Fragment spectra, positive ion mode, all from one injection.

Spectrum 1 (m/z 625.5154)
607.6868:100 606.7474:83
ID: Ion formula probably C39H70NaO4+. This ion alone may not settle the call. Observed at 3740 s.

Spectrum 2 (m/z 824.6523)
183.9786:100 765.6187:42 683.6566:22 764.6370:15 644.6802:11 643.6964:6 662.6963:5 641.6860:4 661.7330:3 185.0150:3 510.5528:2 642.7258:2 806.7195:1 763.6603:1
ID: Likely the lipid PC O-40:4 (C48H90NO7P, [M+H]+). This scan alone may not settle the call. Confidence 0.70. Observed at 3695 s.
Assigned peaks: 765.6187 C46H86O6P+ loss of C2H5NO

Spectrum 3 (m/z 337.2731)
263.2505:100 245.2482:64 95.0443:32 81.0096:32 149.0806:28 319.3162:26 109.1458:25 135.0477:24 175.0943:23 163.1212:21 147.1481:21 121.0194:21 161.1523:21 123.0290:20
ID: Ion formula C21H37O3+; adduct and structure open. This scan alone may not settle the call. Observed at 3697 s.

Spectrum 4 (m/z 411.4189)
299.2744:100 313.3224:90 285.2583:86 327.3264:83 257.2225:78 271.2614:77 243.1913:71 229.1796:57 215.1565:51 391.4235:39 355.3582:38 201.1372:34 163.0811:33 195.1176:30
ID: Ion formula probably C27H55O2+. This scan alone may not settle the call. Some main peaks are unassigned, so the spectrum may be mixed. Observed at 3765 s.

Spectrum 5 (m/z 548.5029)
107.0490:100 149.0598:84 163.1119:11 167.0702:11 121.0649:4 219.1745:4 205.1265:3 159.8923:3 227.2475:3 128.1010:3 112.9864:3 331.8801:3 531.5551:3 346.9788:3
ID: Likely Irganox 1076, CCCCCCCCCCCCCCCCCCOC(=O)CCc1cc(C(C)(C)C)c(O)c(C(C)(C)C)c1 or a close isomer (C35H62O3, [M+NH4]+). Class: Fatty Acyls. Confidence 0.81. Observed at 3729 s.
Assigned peaks: 167.0702 C9H11O3+; 163.1119 C11H15O+; 149.0598 C9H9O2+; 121.0649 C8H9O+; 107.0490 C7H7O+
Structure candidates for C35H62O3 [M+NH4]+, most likely first: Irganox 1076, CCCCCCCCCCCCCCCCCCOC(=O)CCc1cc(C(C)(C)C)c(O)c(C(C)(C)C)c1, p=81%; other, p=19%

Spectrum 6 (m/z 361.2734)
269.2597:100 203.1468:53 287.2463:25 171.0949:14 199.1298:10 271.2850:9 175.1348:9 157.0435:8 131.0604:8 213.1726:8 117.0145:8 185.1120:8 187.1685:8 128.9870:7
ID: Ion formula probably C23H37O3+. Some main peaks are unassigned, so the spectrum may be mixed. Observed at 3753 s.

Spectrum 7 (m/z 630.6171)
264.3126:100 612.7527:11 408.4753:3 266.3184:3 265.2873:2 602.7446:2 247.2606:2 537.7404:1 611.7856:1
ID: Ion formula C42H80NO2+; adduct and structure open. This scan alone may not settle the call. Some main peaks are unassigned, so the spectrum may be mixed. Observed at 3771 s.

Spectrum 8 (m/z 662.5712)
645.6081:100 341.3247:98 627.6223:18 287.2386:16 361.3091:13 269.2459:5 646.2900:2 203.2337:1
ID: Ion formula probably C41H76NO5+. This scan alone may not settle the call. Some main peaks are unassigned, so the spectrum may be mixed. Observed at 3702 s.

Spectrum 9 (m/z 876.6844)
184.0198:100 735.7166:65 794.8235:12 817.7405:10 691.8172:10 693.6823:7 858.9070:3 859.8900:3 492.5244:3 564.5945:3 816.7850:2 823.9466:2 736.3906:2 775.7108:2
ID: Ion formula probably C52H95NO7P+. This scan alone may not settle the call. Some main peaks are unassigned, so the spectrum may be mixed. Observed at 3742 s.

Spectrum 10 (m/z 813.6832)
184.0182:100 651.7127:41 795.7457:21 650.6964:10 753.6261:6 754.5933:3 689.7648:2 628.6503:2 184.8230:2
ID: Ion formula probably C47H94N2O6P+. This scan alone may not settle the call. Observed at 3719 s.

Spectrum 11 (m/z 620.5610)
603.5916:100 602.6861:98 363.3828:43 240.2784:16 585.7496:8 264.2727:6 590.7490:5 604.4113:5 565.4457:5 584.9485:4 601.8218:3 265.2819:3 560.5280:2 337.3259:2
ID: Ion formula probably C39H74NO4+. This scan alone may not settle the call. Observed at 3740 s.

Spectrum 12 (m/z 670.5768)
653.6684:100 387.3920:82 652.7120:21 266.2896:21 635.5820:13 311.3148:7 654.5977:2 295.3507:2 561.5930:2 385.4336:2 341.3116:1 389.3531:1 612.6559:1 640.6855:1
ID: Ion formula C43H76NO4+; adduct and structure open. This ion alone may not settle the call. Some main peaks are unassigned, so the spectrum may be mixed. Observed at 3701 s.

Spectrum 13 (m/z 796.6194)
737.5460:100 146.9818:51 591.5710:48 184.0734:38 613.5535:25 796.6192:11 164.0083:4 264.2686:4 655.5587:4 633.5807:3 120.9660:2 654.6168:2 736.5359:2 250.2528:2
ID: Ion formula probably C44H88NNaO7P+. Class: Glycerophospholipids. Confidence 0.80. Observed at 3724 s.
Assigned peaks: 796.6192 C44H88NNaO7P+ precursor; 737.5460 C41H79NaO7P+ loss of C3H9N; 164.0083 C2H8NNaO4P+; 146.9818 C2H5NaO4P+

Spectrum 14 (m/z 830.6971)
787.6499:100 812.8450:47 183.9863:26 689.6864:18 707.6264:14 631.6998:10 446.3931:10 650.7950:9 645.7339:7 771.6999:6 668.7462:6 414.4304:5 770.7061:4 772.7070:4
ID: Ion formula probably C48H97NO7P+. This scan alone may not settle the call. Observed at 3764 s.

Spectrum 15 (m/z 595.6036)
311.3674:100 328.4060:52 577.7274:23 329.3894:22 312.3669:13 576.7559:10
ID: Ion formula probably C38H77N2O2+. What was isolated is the M+2 isotope of that ion. Observed at 3769 s.

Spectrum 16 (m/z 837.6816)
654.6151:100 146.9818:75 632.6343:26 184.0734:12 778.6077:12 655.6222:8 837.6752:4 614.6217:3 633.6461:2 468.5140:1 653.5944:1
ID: Likely the lipid SM 42:1;O2 (C47H95N2O6P, [M+Na]+). Confidence 0.80. Observed at 3726 s.
Assigned peaks: 837.6752 C47H95N2NaO6P+ precursor; 778.6077 C44H86NNaO6P+ loss of C3H9N; 146.9818 C2H5NaO4P+

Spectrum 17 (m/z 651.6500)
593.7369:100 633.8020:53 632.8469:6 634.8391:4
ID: Reads as inorganic or metal-containing ion. Confidence 0.65. Observed at 3776 s.

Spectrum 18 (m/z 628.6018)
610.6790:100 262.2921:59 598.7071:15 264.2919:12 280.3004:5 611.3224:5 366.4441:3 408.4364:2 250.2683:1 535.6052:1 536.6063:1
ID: Ion formula C42H78NO2+; adduct and structure open. This scan alone may not settle the call. Some main peaks are unassigned, so the spectrum may be mixed. Observed at 3725 s.

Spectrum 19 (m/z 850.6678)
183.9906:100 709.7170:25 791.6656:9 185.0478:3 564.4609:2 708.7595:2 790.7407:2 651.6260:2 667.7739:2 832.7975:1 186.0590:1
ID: Ion formula probably C50H93NO7P+. This scan alone may not settle the call. Observed at 3709 s.

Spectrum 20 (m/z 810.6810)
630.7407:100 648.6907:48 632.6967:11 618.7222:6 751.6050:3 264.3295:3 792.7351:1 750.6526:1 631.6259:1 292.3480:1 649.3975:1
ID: Ion formula probably C48H92NO8+. Some main peaks are unassigned, so the spectrum may be mixed. Observed at 3760 s.

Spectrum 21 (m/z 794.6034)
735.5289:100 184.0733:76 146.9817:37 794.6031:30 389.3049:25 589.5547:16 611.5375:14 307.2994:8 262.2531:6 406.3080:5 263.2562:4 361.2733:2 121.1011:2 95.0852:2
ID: A weak lead: PC O-36:2, C44H86NO7P, [M+Na]+. Confidence 0.64. Observed at 3714 s.
Assigned peaks: 794.6031 C44H86NNaO7P+ precursor; 735.5289 C41H77NaO7P+ loss of C3H9N; 389.3049 C25H41O3+; 307.2994 C21H39O+; 262.2531 C18H32N+; 146.9817 C2H5NaO4P+

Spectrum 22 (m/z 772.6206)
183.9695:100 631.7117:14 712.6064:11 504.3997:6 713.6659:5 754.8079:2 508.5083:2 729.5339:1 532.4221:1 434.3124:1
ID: Ion formula probably C44H87NO7P+. Some main peaks are unassigned, so the spectrum may be mixed. Observed at 3783 s.

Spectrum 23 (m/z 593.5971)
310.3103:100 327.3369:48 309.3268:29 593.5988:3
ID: Likely CCCCCCCCCCCCCCCCCC(=O)NCCNC(=O)CCCCCCCCCCCCCCCCC or a close isomer (C38H76N2O2, [M+H]+). Class: Fatty Acyls. Confidence 0.75. Observed at 3762 s.
Assigned peaks: 593.5988 C38H77N2O2+ precursor; 327.3369 C20H43N2O+; 310.3103 C20H40NO+; 309.3268 C20H41N2+
Structure candidates for C38H76N2O2 [M+H]+, most likely first: CCCCCCCCCCCCCCCCCC(=O)NCCNC(=O)CCCCCCCCCCCCCCCCC, p=75%; other, p=25%

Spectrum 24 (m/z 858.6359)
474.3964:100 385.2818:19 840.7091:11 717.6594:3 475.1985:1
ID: Ion formula C51H89NO7P+; adduct and structure open. Class: Glycerophospholipids. This scan alone may not settle the call. Confidence 0.96. Observed at 3779 s.
Assigned peaks: 474.3964 C30H52NO3+

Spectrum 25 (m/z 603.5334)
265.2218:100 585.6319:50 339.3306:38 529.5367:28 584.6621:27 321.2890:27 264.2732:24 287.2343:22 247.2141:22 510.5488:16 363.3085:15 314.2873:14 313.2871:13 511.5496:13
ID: Ion formula probably C39H71O4+. Observed at 3694 s.

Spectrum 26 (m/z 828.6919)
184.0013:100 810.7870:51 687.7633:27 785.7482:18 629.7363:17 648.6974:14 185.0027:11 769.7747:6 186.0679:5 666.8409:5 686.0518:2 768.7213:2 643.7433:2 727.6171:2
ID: Ion formula probably C48H94NO9+. This scan alone may not settle the call. Observed at 3760 s.

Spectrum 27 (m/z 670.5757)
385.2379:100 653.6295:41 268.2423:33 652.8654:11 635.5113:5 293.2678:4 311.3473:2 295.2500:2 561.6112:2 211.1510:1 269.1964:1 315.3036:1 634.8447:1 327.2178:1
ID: Ion formula probably C43H76NO4+. This scan alone may not settle the call. Observed at 3782 s.

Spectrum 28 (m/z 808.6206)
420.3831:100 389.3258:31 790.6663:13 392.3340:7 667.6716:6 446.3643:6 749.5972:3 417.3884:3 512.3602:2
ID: Ion formula probably C47H87NO7P+. Confidence 0.55. Observed at 3778 s.
Assigned peaks: 446.3643 C28H48NO3+; 420.3831 C27H50NO2+

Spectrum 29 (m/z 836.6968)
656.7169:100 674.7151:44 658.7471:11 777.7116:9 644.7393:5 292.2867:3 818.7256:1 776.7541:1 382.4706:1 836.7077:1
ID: A weak lead: HexCer 44:3;O2, C50H93NO8, [M+H]+. This scan alone may not settle the call. Confidence 0.60. Observed at 3762 s.
Assigned peaks: 674.7151 C46H92NO+

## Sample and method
Organism: Homo sapiens
MS platform: LTQ Orbitrap Velos
Time: 24 hours
Method: lipidomics, positive mode
Treatment: icMERS-CoV infection
Material: Calu-3 2B4 cells
Project: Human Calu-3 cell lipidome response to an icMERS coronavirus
